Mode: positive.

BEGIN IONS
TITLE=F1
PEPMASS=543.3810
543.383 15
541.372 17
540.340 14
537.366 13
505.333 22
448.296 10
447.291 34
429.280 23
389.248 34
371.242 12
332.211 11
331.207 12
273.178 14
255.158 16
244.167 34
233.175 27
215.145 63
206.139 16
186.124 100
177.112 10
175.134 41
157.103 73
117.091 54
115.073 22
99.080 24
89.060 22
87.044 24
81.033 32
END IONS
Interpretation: Small ions: 117.091 C6H13O2+, 99.080 C6H11O+, 89.060 C4H9O2+, 87.044 C4H7O2+. Possible markers: 89.060 (polyethylene glycol unit). Retention time: 6.9 min.
